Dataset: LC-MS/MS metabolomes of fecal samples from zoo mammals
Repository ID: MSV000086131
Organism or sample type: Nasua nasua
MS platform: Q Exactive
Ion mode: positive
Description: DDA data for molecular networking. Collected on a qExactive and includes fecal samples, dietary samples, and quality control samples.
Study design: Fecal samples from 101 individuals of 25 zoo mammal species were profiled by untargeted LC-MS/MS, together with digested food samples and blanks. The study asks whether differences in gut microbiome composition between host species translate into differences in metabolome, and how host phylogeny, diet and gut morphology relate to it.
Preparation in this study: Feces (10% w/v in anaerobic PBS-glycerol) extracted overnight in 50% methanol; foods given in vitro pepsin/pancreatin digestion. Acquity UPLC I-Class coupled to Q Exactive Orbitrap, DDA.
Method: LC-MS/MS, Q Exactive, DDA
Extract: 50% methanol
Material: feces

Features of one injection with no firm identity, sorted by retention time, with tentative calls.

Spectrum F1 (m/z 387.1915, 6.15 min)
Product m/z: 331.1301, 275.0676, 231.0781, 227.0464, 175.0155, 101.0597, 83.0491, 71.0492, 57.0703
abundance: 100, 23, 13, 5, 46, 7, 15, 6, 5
assignment: C17H19N2O5+, -, -, -, -, C5H9O2+, C5H7O+, C4H7O+, C4H9+
-> Ion formula probably C21H27N2O5+. Estimated probability 0.75.

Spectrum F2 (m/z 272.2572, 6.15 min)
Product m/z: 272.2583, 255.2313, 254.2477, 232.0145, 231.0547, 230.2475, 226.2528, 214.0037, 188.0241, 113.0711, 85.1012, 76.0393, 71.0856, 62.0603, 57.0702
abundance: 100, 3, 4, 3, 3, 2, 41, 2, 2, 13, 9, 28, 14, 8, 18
assignment: precursor, C16H31O2+, C16H32NO+, -, -, C14H32NO+, C15H32N+, -, -, -, C6H13+, C2H6NO2+, C5H11+, C2H8NO+, C4H9+
-> [M+H]+ of C16H33NO2; a weak lead is 2-(tetradecylamino)acetic acid, CCCCCCCCCCCCCCNCC(=O)O or something close to it. Likely class: Carboxylic acids and derivatives. Estimated probability 0.50.
Candidates for C16H33NO2 [M+H]+, with the chance of each: 2-(tetradecylamino)acetic acid, CCCCCCCCCCCCCCNCC(=O)O: 50%; none of these: 50%

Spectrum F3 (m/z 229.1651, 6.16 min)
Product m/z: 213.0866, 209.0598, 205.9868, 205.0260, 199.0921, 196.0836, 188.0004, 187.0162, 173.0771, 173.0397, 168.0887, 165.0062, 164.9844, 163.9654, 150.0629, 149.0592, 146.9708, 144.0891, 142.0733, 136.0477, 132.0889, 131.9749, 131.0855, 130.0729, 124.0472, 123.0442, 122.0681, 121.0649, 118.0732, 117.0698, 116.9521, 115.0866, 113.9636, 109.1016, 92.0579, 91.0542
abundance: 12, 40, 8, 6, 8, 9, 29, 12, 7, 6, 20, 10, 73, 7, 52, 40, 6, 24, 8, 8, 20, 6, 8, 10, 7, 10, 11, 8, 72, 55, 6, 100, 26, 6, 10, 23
assignment: -, -, -, -, -, -, -, -, -, -, C8H12N2O2+•, -, -, -, -, -, -, -, -, -, -, -, -, -, -, C7H7O2+, -, C8H9O+, -, -, -, C5H11N2O+, -, C8H13+, -, C7H7+
-> Composition C10H21N4O2+; not identified further. This scan alone may not settle the call. Estimated probability 0.97.

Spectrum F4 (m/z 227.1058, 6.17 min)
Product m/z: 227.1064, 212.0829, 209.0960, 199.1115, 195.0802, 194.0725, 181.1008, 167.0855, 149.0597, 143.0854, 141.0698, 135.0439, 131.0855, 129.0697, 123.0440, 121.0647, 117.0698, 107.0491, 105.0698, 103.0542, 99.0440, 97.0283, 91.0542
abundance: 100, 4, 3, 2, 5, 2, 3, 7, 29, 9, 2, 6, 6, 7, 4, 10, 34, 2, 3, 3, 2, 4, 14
assignment: precursor, C14H12O2+•, C15H13O+, C14H15O+, C14H11O+, -, C14H13+, C13H11+, C9H9O2+, C11H11+, C11H9+, C8H7O2+, C10H11+, C10H9+, C7H7O2+, C8H9O+, C9H9+, C7H7O+, C8H9+, C8H7+, C5H7O2+, C5H5O2+, C7H7+
-> [M+H]+ of C15H14O2; best candidate, uncertain: Pinosylvin methyl ether, COc1cc(O)cc(C=Cc2ccccc2)c1. Likely class: Stilbenes. Estimated probability 0.51.
Candidates for C15H14O2 [M+H]+, with the chance of each: Pinosylvin methyl ether, COc1cc(O)cc(C=Cc2ccccc2)c1: 51%; C=C1C(OC)=CC(=O)C1C=Cc1ccccc1: 4%; 5-methoxy-2-[(E)-2-phenylethenyl]phenol, COc1ccc(C=Cc2ccccc2)c(O)c1: 3%; none of these: 42%

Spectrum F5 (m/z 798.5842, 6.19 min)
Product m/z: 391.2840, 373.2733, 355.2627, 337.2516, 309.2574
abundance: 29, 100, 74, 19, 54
assignment: C24H39O4+, C24H37O3+, C24H35O2+, C24H33O+, C23H33+
-> Likely 12-Ketolithocholic acid, CC(CCC(=O)O)C1CCC2C3CCC4CC(O)CCC4(C)C3CC(=O)C12C or a close isomer (C24H38O4, [2M+NH4]+). Likely class: Steroids and steroid derivatives. This ion alone may not settle the call. Estimated probability 0.77.

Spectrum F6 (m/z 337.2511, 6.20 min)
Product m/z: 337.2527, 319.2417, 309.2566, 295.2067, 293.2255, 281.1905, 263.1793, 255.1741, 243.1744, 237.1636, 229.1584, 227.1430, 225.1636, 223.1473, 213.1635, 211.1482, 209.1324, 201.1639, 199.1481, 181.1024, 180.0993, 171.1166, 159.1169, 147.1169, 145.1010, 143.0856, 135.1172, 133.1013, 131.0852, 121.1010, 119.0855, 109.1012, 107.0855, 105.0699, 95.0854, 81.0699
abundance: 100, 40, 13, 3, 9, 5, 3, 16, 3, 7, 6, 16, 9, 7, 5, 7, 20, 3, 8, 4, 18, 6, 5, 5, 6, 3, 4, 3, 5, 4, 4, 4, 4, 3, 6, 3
assignment: precursor, C24H31+, C23H33+, C21H27O+, C22H29+, C20H25O+, C20H23+, C18H23O+, C17H23O+, C18H21+, C16H21O+, C16H19O+, C17H21+, C17H19+, C16H21+, C16H19+, C16H17+, C15H21+, C15H19+, -, -, C13H15+, C12H15+, C11H15+, C11H13+, C11H11+, C10H15+, C10H13+, C10H11+, C9H13+, C9H11+, C8H13+, C8H11+, C8H9+, C7H11+, C6H9+
-> Composition C24H33O+; not identified further. This scan alone may not settle the call. Estimated probability 0.90.

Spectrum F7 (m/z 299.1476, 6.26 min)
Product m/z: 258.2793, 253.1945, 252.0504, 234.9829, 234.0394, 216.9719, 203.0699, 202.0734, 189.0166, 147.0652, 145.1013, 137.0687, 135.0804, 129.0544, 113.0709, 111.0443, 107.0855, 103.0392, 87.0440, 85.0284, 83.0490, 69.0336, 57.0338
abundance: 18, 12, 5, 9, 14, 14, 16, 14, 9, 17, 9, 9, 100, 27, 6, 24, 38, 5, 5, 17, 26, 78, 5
assignment: -, -, -, -, -, -, C12H11O3+, -, -, C6H11O4+, C11H13+, -, C9H11O+, C6H9O3+, -, C6H7O2+, C8H11+, C4H7O3+, C4H7O2+, C4H5O2+, C5H7O+, C4H5O+, C3H5O+
-> Ion formula probably C15H23O6+. Estimated probability 0.77.

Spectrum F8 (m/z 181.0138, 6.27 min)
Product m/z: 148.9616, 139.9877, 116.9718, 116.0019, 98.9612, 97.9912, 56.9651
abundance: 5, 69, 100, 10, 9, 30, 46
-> Reads as inorganic or metal-containing ion. Estimated probability 0.80.
